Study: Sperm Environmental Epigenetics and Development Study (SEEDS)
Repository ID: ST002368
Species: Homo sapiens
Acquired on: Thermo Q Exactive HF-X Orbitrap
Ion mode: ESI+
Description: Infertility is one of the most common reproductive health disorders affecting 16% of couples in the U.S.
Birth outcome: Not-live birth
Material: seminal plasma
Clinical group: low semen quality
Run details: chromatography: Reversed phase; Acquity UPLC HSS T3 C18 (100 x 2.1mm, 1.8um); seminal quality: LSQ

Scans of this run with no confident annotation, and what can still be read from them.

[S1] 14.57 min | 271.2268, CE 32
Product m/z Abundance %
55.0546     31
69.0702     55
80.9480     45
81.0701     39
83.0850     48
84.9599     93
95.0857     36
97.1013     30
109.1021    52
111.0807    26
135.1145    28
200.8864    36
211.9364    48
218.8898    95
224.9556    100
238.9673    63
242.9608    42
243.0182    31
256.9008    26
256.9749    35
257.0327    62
Best ion formula, uncertain: C16H31O3+. This scan alone may not settle the call. The spectrum may be mixed.

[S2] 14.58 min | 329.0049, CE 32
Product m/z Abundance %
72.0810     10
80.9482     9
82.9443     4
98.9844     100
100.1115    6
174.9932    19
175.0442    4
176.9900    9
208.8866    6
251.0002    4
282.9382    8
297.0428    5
Likely inorganic or metal-containing ion. The spectrum may be mixed.

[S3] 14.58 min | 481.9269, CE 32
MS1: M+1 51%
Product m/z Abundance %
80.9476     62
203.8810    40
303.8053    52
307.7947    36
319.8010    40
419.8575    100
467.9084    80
Likely inorganic or metal-containing ion.

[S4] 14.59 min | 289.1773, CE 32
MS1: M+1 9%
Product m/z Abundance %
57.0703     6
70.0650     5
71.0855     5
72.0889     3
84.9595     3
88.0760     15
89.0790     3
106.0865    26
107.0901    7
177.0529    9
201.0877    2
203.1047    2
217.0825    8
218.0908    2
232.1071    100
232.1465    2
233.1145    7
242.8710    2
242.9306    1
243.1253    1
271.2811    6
Fragments with one fitting formula: 106.0865 C4H12NO2+, 88.0760 C4H10NO+, 57.0703 C4H9+.

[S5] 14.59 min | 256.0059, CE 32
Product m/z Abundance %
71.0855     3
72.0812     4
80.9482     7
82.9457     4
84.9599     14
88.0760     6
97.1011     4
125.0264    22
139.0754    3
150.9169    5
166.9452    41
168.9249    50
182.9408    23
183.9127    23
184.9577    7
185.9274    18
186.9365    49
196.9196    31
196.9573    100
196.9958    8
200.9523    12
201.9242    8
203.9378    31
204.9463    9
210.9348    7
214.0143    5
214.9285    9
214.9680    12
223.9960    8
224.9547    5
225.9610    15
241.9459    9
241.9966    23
Likely inorganic or metal-containing ion.

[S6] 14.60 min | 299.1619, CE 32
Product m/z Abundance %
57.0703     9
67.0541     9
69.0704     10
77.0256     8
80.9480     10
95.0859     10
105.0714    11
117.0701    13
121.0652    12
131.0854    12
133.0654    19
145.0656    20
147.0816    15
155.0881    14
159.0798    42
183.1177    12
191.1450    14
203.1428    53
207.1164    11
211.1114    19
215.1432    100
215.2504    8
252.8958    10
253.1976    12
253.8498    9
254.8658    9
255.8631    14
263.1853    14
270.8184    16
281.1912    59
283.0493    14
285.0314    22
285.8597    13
Best ion formula, uncertain: C12H28O6P+. This scan alone may not settle the call. The spectrum may be mixed.

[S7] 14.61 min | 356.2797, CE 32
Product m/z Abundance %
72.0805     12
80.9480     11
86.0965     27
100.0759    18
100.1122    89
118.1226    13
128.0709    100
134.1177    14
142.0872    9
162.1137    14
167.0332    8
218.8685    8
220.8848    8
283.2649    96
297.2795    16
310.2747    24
[M+H]+ of C20H37NO4; a weak lead is 1-(3-dodecoxy-3-oxopropyl)pyrrolidine-2-carboxylic acid, CCCCCCCCCCCCOC(=O)CCN1CCCC1C(=O)O or something close to it. Likely class: Carboxylic acids and derivatives. The spectrum may be mixed.
Chance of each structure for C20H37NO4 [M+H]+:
  1-(3-dodecoxy-3-oxopropyl)pyrrolidine-2-carboxylic acid, CCCCCCCCCCCCOC(=O)CCN1CCCC1C(=O)O 0.60
  something else 0.40

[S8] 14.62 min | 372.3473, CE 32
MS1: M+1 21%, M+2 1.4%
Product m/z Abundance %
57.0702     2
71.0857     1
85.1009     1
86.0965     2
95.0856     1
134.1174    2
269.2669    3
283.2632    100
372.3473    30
Likely 2-hexadecanoyloxyethyl-(2-hydroxyethyl)-dimethylazanium, CCCCCCCCCCCCCCCC(=O)OCC[N+](C)(C)CCO or a close isomer (C22H46NO3, [M]+). Likely class: Organonitrogen compounds.
Chance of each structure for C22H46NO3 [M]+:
  2-hexadecanoyloxyethyl-(2-hydroxyethyl)-dimethylazanium, CCCCCCCCCCCCCCCC(=O)OCC[N+](C)(C)CCO 0.72
  something else 0.28

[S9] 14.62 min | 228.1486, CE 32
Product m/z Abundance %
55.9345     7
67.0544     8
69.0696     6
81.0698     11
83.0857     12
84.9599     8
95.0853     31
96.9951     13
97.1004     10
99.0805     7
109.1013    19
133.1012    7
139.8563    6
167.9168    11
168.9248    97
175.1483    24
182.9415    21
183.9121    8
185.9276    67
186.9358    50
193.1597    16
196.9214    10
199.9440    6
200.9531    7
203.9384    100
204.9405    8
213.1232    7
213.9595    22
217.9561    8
Fragments with one fitting formula: 109.1013 C8H13+, 95.0853 C7H11+, 83.0857 C6H11+. The spectrum may be mixed.

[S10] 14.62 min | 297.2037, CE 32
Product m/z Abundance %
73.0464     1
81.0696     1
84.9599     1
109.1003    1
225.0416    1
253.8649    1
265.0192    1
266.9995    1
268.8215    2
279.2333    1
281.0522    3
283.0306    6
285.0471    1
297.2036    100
Likely siloxane background ion. This scan alone may not settle the call. The spectrum may be mixed.

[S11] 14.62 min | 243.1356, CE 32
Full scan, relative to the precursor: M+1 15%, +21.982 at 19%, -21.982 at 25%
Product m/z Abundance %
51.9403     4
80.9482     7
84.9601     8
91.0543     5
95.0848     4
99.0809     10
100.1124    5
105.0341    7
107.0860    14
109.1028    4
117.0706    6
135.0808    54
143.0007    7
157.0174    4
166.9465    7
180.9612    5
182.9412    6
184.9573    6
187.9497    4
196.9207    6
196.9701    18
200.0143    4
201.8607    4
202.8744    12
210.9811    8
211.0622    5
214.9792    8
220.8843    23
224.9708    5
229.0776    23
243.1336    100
Fragments with one fitting formula: 135.0808 C9H11O+, 107.0860 C8H11+, 99.0809 C6H11O+.

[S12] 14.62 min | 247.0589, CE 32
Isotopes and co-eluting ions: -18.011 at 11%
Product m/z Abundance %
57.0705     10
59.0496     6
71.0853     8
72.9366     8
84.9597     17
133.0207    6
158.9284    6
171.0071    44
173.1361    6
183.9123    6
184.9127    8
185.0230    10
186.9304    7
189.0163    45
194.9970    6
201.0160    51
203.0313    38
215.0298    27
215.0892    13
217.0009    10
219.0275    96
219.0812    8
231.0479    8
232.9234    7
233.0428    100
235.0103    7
Neutral losses: C2H4 to 219.0275. Fragments with one fitting formula: 59.0496 C3H7O+, 57.0705 C4H9+.

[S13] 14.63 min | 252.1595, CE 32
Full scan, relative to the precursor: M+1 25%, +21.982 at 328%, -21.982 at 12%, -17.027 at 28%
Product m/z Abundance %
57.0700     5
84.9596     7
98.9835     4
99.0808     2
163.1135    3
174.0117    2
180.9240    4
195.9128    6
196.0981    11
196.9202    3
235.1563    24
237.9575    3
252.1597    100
Neutral losses: C4H8 to 196.0981. Fragments: 99.0808 C6H11O+, 57.0700 C4H9+. [M+H]+ of C14H21NO3; best candidate, uncertain: 2,6-Di-tert-butyl-4-nitrophenol, CC(C)(C)c1cc([N+](=O)[O-])cc(C(C)(C)C)c1O.

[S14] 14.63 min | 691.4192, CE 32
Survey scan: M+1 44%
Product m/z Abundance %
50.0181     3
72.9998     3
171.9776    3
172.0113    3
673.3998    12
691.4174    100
Best ion formula, uncertain: C40H60NaO8+. This scan alone may not settle the call.

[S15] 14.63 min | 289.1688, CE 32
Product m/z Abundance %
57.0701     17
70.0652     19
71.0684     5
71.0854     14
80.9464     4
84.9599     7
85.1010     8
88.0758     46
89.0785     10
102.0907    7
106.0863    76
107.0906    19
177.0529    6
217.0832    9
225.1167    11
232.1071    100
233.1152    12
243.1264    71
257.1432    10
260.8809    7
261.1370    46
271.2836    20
Neutral losses: C2H4 to 261.1370, C2H6O to 243.1264. Fragments with one fitting formula: 106.0863 C4H12NO2+, 88.0758 C4H10NO+, 70.0652 C4H8N+. Commonly read as 70.0652 (proline immonium), though other structures fit. The spectrum may be mixed.
